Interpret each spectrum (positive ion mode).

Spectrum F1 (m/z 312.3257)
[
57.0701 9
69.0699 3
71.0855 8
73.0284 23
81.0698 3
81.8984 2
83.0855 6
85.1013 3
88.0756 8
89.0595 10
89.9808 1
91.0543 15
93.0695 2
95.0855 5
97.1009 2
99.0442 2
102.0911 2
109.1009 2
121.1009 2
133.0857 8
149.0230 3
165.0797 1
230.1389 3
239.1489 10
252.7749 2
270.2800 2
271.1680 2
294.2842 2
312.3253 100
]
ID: Ion formula C20H42NO+; adduct and structure open. May be an in-source fragment. RT 573 s.

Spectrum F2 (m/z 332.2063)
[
57.0703 5 <C4H9+>
58.0654 18 <C3H8N+>
66.0278 3
67.0544 4
71.0855 4
81.0699 4
91.0542 57 <C7H7+>
98.0973 3
113.0597 13 <C6H9O2+>
119.0854 15 <C9H11+>
121.1014 4
135.1170 4 <C10H15+>
149.0596 100 <C9H9O2+>
239.8924 4
240.2680 37
267.8865 5
268.8730 3
290.9030 5
291.1189 4
291.2032 7
]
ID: Ion formula probably C16H30NO6+. The call may need more than this one scan. RT 574 s.

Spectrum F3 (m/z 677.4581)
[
55.0544 1 <C4H7+>
57.0700 2 <C4H9+>
59.0493 1 <C3H7O+>
67.0541 2 <C5H7+>
69.0697 2 <C5H9+>
71.0854 2 <C5H11+>
81.0696 4 <C6H9+>
85.1010 1 <C6H13+>
93.0696 2 <C7H9+>
95.0852 6 <C7H11+>
97.1005 2 <C7H13+>
109.1007 5 <C8H13+>
119.0838 1
123.0795 1 <C8H11O+>
125.0955 4
147.1170 1 <C11H15+>
149.0954 1 <C10H13O+>
151.1093 1 <C8H16NaO+>
167.1061 1 <C10H15O2+>
195.0992 2 <C9H16NaO3+>
211.0929 2 <C9H16NaO4+>
249.1098 1 <C12H18NaO4+>
264.2649 1
283.2613 4
393.2247 1 <C20H34NaO6+>
419.2383 2
420.2430 4
421.2187 5 <C21H34NaO7+>
489.3490 2
504.3493 1
505.3484 2 <C28H50NaO6+>
523.3563 2
549.3729 2
561.4061 4
659.4509 1 <C37H64NaO8+ (loss of H2O)>
677.4620 100 <C37H66NaO9+ (precursor)>
]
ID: Ion formula probably C37H66NaO9+. RT 575 s.

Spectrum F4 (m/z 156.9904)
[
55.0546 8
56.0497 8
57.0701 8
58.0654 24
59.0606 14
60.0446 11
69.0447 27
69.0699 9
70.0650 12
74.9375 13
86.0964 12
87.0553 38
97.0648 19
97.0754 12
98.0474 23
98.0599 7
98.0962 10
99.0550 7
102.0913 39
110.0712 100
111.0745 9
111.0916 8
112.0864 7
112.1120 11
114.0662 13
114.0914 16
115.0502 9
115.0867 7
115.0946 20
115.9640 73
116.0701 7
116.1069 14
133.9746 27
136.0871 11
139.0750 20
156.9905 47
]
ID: No formula scored well. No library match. RT 576 s.

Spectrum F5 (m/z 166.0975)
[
59.0606 4
83.0239 1
83.0603 14 <C4H7N2+ (loss of C4H5NO)>
84.0444 5 <C4H6NO+ (loss of C4H6N2)>
85.0395 1
97.0760 1
107.0603 4 <C6H7N2+ (loss of C2H5NO)>
109.0759 2
122.0710 2
123.0916 2
124.0505 1
124.0868 100 <C6H10N3+ (loss of C2H2O)>
125.0709 7 <C6H9N2O+ (loss of C2H3N)>
125.0820 27
125.0904 8
125.9720 2
126.0660 2
142.9668 3
148.0867 7 <C8H10N3+ (loss of H2O)>
149.0707 3
149.0821 3
150.0655 1
150.1024 1
166.0972 42 <C8H12N3O+ (precursor)>
]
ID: C8H12N3O+; most likely C8H11N3O as [M+H]+. No structure assigned. RT 577 s.
Ranked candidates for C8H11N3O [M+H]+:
- 0.09 N-(2,5-dimethylpyrimidin-4-yl)acetamide, CC(=O)Nc1nc(C)ncc1C (in silico)
- 0.04 CC(=O)Nc1cnc(C)nc1C (in silico)
- 0.04 CC(=O)Nc1nc(C)cnc1C (in silico)
- 0.83 something else

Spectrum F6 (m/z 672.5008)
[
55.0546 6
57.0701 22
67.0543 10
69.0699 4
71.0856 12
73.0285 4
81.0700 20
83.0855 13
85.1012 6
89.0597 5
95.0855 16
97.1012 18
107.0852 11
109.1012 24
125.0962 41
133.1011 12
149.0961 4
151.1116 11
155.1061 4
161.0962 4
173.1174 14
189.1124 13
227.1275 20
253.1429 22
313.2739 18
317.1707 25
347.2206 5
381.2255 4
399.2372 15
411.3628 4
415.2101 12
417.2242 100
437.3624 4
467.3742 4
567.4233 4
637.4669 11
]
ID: Fragments with one fitting formula: 173.1174 C9H17O3+, 151.1116 C10H15O+, 133.1011 C10H13+, 109.1012 C8H13+, 107.0852 C8H11+, 97.1012 C7H13+, 95.0855 C7H11+, 89.0597 C4H9O2+, 85.1012 C6H13+, 83.0855 C6H11+, 81.0700 C6H9+, 71.0856 C5H11+, 67.0543 C5H7+, 57.0701 C4H9+, 55.0546 C4H7+. No formula scored well. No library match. RT 578 s.

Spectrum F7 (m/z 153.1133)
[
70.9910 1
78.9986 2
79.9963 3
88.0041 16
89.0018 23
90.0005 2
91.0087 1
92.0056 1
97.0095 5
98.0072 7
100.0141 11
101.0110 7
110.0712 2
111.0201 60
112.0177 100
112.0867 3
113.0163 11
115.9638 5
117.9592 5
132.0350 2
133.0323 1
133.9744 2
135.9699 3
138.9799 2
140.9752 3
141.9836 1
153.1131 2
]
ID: Ion formula C7H13N4+; adduct and structure open. A better scan would help confirm this. Much of the strong signal is not assigned to this ion. RT 579 s.

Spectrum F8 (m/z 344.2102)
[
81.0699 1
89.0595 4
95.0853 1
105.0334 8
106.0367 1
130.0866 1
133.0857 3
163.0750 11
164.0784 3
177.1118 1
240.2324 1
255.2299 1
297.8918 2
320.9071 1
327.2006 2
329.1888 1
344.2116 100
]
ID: Fragments with one fitting formula: 133.0857 C6H13O3+, 130.0866 C6H12NO2+, 89.0595 C4H9O2+, 81.0699 C6H9+. Often a marker: 133.0857 (polyethylene glycol unit), 89.0595 (polyethylene glycol unit); isomers are possible. No formula scored well. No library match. RT 580 s.

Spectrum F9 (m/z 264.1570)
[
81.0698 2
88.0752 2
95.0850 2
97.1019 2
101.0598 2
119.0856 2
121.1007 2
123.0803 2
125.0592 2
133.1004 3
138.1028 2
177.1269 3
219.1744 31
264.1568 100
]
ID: Fragments with one fitting formula: 125.0592 C7H9O2+, 123.0803 C8H11O+, 101.0598 C5H9O2+, 95.0850 C7H11+, 88.0752 C4H10NO+, 81.0698 C6H9+. No formula scored well. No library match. RT 581 s.

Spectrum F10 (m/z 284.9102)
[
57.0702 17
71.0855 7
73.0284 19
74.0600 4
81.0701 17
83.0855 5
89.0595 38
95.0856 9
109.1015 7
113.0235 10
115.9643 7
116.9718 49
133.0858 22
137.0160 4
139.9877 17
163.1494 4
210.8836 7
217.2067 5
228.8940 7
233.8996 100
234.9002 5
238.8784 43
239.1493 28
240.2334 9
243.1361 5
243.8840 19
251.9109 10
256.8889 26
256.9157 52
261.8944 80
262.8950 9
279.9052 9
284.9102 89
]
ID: Likely inorganic or metal-containing ion. RT 582 s.

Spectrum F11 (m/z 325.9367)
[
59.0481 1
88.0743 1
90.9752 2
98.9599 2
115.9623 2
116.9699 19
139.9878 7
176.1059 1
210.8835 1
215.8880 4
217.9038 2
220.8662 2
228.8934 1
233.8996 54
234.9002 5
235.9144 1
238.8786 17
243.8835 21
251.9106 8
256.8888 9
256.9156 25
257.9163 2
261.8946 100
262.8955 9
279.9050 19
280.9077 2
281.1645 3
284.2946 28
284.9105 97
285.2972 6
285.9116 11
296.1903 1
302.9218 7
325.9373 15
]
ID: Likely inorganic or metal-containing ion. RT 583 s.

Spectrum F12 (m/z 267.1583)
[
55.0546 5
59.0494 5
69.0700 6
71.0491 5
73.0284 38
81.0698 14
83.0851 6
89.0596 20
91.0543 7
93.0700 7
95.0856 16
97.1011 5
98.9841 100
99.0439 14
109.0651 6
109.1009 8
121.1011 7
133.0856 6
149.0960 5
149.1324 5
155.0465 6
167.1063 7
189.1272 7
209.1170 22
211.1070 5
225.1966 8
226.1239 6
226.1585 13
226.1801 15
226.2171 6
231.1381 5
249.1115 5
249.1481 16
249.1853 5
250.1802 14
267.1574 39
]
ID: Mass differences fit H2O to 249.1481. Fragments with one fitting formula: 133.0856 C6H13O3+, 109.1009 C8H13+, 109.0651 C7H9O+, 99.0439 C5H7O2+, 95.0856 C7H11+, 93.0700 C7H9+, 91.0543 C7H7+, 89.0596 C4H9O2+, 83.0851 C6H11+, 81.0698 C6H9+, 73.0284 C3H5O2+, 69.0700 C5H9+, 55.0546 C4H7+. Often a marker: 89.0596 (polyethylene glycol unit); isomers are possible. No formula scored well. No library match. RT 584 s.

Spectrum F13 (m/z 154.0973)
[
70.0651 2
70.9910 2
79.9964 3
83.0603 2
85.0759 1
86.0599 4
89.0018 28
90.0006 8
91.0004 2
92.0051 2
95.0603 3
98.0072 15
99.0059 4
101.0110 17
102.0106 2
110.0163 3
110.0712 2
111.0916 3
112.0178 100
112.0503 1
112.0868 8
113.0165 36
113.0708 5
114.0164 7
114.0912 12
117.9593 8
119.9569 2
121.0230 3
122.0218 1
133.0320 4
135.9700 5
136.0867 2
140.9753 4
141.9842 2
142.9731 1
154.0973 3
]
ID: C7H12N3O+; most likely C7H11N3O as [M+H]+. No structure assigned. Much of the strong signal is not assigned to this ion. RT 584 s.

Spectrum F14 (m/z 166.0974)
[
56.0498 2
59.0606 4
68.0495 1
70.0651 2
81.0447 2
83.0238 3
83.0603 16 <C4H7N2+ (loss of C4H5NO)>
84.0443 4 <C4H6NO+ (loss of C4H6N2)>
84.0555 1
85.0759 2
97.0759 2
98.0712 2
107.0602 4 <C6H7N2+ (loss of C2H5NO)>
109.0759 4
111.0915 2
112.0871 1
122.0712 5 <C6H8N3+ (loss of C2H4O)>
123.0665 1
123.0792 1
123.0914 2
124.0509 3
124.0868 100 <C6H10N3+ (loss of C2H2O)>
125.0710 7 <C6H9N2O+ (loss of C2H3N)>
125.0820 33
125.0903 9
125.9718 1
126.0660 2
126.1024 2
138.0661 1
138.1023 2
142.9667 2
148.0867 7 <C8H10N3+ (loss of H2O)>
149.0707 2
149.0819 2
150.1024 2
166.0971 38 <C8H12N3O+ (precursor)>
]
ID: C8H12N3O+; most likely C8H11N3O as [M+H]+. No structure assigned. RT 588 s.
Ranked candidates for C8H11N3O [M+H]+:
- 0.09 N-(2,5-dimethylpyrimidin-4-yl)acetamide, CC(=O)Nc1nc(C)ncc1C (in silico)
- 0.04 CC(=O)Nc1cnc(C)nc1C (in silico)
- 0.04 CC(=O)Nc1nc(C)cnc1C (in silico)
- 0.83 something else

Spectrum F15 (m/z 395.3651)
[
57.0701 14 <C4H9+>
67.0543 5 <C5H7+>
69.0699 18 <C5H9+>
71.0856 21 <C5H11+>
81.0697 29 <C6H9+>
83.0853 18 <C6H11+>
85.1012 15 <C6H13+>
89.0591 9
91.0544 4 <C7H7+>
93.0699 7 <C7H9+>
95.0853 26 <C7H11+>
97.1011 14 <C7H13+>
101.0596 4
105.0698 6 <C8H9+>
107.0856 6 <C8H11+>
109.1011 11 <C8H13+>
111.1171 4 <C8H15+>
121.1012 4
123.1167 6 <C9H15+>
125.1320 4 <C9H17+>
131.0853 13 <C10H11+>
133.1006 23 <C10H13+>
135.1167 7 <C10H15+>
145.1013 26 <C11H13+>
147.1167 21 <C11H15+>
149.1324 3 <C11H17+>
157.1011 4 <C12H13+>
159.1167 32 <C12H15+>
161.1322 6 <C12H17+>
173.1319 7 <C13H17+>
175.1476 3 <C13H19+>
185.1323 3 <C14H17+>
336.3274 4
353.3507 4
354.3696 4
395.3669 100 <C29H47+ (precursor)>
]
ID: C29H47+; most likely C29H50O2 as [M+H-2H2O]+. No structure assigned. RT 589 s.

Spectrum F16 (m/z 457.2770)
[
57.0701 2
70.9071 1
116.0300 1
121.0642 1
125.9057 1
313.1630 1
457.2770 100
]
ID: [M+Na]+ of C22H42O8, probably Bis[2-(2-butoxyethoxy)ethyl] hexandioate, CCCCOCCOCCOC(=O)CCCCC(=O)OCCOCCOCCCC. RT 589 s.

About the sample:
Source given for the study: built environment
Acquired on: Q Exactive
Run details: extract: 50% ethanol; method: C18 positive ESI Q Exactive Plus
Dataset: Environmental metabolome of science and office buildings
Keywords: built environment
